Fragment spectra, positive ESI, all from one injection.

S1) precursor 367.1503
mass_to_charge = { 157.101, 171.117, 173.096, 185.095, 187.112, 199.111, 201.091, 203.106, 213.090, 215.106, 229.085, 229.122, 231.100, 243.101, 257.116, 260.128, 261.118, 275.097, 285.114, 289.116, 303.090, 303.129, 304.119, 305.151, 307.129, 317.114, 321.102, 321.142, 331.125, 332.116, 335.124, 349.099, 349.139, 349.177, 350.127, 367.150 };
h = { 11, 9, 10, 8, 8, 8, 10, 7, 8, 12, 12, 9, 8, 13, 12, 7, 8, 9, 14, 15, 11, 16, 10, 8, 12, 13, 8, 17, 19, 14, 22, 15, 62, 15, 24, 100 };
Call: Composition C17H23N2O7+; not identified further. A better scan would help confirm this. Eluted at 3.1 min.

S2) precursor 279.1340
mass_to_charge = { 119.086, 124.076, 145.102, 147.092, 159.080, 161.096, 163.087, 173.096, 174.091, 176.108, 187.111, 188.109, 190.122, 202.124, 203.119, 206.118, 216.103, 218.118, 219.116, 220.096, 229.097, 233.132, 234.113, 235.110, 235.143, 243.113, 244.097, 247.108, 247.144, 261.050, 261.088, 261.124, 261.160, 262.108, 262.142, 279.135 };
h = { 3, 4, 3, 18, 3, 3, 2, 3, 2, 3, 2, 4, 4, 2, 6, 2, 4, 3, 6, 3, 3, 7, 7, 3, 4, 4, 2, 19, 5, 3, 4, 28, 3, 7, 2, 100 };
ion = ["C9H11+", "C7H10NO+", "C11H13+", "C9H11N2+", "C11H11O+", "C11H13O+", "C9H11N2O+", "", "C11H12NO+", "C11H14NO+", "", "C12H14NO+", "", "C13H16NO+", "C12H15N2O+", "C12H16NO2+", "C13H14NO2+", "C13H16NO2+", "", "", "C13H13N2O2+", "", "C13H16NO3+", "", "", "C14H15N2O2+", "C14H14NO3+", "C13H15N2O3+", "", "", "", "C14H17N2O3+", "", "C14H16NO4+", "", "C14H19N2O4+ (precursor)"]
Call: C14H19N2O4+; most likely C14H18N2O4 as [M+H]+. No structure assigned. Estimated probability 0.77. Eluted at 3.2 min.

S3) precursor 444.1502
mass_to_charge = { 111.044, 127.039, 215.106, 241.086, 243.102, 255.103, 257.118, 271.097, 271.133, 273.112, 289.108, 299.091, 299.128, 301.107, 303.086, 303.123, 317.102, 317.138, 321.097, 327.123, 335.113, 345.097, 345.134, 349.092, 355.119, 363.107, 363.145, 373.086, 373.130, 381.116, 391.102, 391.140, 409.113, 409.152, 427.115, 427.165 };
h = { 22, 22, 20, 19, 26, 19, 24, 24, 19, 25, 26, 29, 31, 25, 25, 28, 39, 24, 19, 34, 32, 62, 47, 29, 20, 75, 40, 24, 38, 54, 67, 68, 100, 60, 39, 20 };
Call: C19H26NO11+; most likely C19H22O11 as [M+NH4]+. No structure assigned. Eluted at 3.2 min.

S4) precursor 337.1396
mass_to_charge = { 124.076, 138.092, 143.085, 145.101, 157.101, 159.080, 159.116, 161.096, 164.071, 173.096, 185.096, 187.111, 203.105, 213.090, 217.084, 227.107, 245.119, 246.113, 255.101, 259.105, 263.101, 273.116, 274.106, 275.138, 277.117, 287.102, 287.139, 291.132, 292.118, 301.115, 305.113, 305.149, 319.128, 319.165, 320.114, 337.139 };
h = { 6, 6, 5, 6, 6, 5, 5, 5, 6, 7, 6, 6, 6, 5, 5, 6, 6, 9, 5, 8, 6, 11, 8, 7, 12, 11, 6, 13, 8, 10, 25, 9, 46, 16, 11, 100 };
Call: Ion formula probably C16H21N2O6+. A better scan would help confirm this. Eluted at 3.2 min.

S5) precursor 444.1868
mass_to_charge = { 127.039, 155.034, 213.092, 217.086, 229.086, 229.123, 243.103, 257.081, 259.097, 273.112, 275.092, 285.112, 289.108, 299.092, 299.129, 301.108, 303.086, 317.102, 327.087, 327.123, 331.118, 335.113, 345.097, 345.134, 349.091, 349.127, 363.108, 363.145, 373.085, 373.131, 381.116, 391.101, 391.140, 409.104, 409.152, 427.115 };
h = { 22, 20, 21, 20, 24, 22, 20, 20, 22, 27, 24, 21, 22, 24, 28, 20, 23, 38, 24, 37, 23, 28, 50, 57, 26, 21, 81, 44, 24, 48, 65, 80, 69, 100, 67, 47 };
ion = ["C6H7O3+", "C7H7O4+", "C14H13O2+", "C13H13O3+", "C14H13O3+", "C15H17O2+", "C15H15O3+", "", "", "", "", "C17H17O4+", "", "C17H15O5+", "C18H19O4+", "C17H17O5+", "", "C17H17O6+", "C18H15O6+", "C19H19O5+", "C18H19O6+", "C17H19O7+", "", "C19H21O6+", "", "", "C18H19O8+", "C19H23O7+", "", "C20H21O7+", "", "", "C20H23O8+", "", "C20H25O9+", ""]
Call: C20H30NO10+; most likely C20H26O10 as [M+NH4]+. No structure assigned. Estimated probability 0.93. Eluted at 3.3 min.

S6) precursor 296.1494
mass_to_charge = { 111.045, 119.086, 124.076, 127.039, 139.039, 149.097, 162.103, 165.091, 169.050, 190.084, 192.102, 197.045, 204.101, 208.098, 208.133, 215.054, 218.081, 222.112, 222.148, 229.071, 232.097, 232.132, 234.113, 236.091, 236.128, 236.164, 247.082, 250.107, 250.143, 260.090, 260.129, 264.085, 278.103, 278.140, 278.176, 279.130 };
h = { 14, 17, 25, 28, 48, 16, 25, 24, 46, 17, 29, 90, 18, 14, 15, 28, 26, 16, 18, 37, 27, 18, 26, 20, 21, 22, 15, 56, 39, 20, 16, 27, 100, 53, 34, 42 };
ion = ["C6H7O2+", "C9H11+", "C7H10NO+", "C6H7O3+", "C7H7O3+", "C10H13O+", "", "C10H13O2+", "C8H9O4+", "", "", "C9H9O5+", "", "C11H14NO3+", "C12H18NO2+", "", "", "", "", "", "", "", "C13H16NO3+", "", "C13H18NO3+", "", "", "", "", "", "C15H18NO3+", "", "", "C15H20NO4+", "", ""]
Call: Ion formula probably C15H22NO5+. Estimated probability 0.84. Eluted at 3.3 min.

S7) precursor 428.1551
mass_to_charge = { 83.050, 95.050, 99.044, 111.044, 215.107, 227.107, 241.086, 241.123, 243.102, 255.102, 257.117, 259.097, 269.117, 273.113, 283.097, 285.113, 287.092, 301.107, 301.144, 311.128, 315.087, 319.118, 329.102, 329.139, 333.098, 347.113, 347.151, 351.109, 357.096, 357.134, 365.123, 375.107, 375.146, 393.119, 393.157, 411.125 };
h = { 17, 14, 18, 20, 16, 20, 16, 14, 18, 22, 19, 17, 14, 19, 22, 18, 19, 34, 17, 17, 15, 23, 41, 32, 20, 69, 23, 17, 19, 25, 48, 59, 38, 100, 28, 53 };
ion = ["C5H7O+", "C6H7O+", "C5H7O2+", "C6H7O2+", "C14H15O2+", "C15H15O2+", "", "C16H17O2+", "C15H15O3+", "C16H15O3+", "C16H17O3+", "C15H15O4+", "", "C16H17O4+", "C17H15O4+", "C17H17O4+", "C16H15O5+", "C17H17O5+", "C18H21O4+", "", "C17H15O6+", "C17H19O6+", "C18H17O6+", "", "C17H17O7+", "C18H19O7+", "", "C17H19O8+", "", "", "C18H21O8+", "C19H19O8+", "", "C19H21O9+", "", ""]
Call: C19H26NO10+; most likely C19H22O10 as [M+NH4]+. No structure assigned. Estimated probability 0.89. Eluted at 3.3 min.

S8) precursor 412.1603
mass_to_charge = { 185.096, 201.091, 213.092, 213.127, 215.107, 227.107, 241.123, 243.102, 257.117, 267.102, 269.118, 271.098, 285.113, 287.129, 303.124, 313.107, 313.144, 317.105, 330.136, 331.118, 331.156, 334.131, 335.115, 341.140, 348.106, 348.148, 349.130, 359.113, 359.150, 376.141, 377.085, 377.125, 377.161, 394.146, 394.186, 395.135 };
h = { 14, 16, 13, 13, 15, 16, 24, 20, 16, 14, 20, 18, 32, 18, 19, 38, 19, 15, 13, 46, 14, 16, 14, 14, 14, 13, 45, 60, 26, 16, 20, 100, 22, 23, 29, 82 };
ion = ["", "C13H13O2+", "C14H13O2+", "", "C14H15O2+", "C15H15O2+", "C16H17O2+", "C15H15O3+", "C16H17O3+", "C17H15O3+", "C17H17O3+", "C16H15O4+", "C17H17O4+", "C17H19O4+", "C17H19O5+", "C18H17O5+", "", "C17H17O6+", "C18H20NO5+", "C18H19O6+", "", "C17H20NO6+", "C17H19O7+", "", "", "", "C18H21O7+", "C19H19O7+", "", "C19H22NO7+", "", "C19H21O8+", "", "", "", "C19H23O9+"]
Call: C19H26NO9+; most likely C19H22O9 as [M+NH4]+. No structure assigned. Estimated probability 0.87. Eluted at 3.4 min.

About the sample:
Source given for the study: environmental samples
Instrument: Q Exactive
Preparation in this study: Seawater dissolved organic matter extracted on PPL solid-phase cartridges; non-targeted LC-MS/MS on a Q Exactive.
Extract: PPL solid-phase extraction
Material: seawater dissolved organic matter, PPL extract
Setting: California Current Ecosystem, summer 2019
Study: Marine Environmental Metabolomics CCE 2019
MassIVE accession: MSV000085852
